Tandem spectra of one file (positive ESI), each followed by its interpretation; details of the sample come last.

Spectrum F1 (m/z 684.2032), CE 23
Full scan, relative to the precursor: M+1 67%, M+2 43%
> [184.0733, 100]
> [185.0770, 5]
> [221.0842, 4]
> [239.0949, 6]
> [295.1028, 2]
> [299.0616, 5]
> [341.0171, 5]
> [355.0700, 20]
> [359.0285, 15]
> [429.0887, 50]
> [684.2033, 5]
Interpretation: Likely siloxane background ion. Confidence 0.95. Observed at 333 s.

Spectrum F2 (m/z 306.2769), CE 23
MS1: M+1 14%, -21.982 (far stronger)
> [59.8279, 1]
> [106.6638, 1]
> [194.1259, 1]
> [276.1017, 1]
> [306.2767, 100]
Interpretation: Ion formula C18H37NNaO+; adduct and structure open. Another ion of the same compound would help confirm this. Observed at 333 s.

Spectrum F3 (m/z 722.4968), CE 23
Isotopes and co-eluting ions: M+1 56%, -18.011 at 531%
> [95.8543, 17]
> [116.9268, 15]
> [152.9292, 15]
> [184.0729, 100] [C5H15NO4P+]
> [202.0656, 25] [C15H8N+]
> [332.8793, 20]
> [347.2748, 20]
> [527.5185, 18]
> [690.4714, 25] [C36H69NO9P+ loss of CH4O]
Interpretation: Tentatively the lipid PS 31:0 (C37H72NO10P, [M+H]+). Confidence 0.68. Observed at 333 s.

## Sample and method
Species: Homo sapiens
Mass spectrometer: Thermo Orbitrap Exploris 240
Time: 72 hours post infection
Material: cultured fibroblast cells
Strain: HFF-hTERT fibroblasts
Treatment: mock infection
Sample metadata: infection status: Uninfected
Data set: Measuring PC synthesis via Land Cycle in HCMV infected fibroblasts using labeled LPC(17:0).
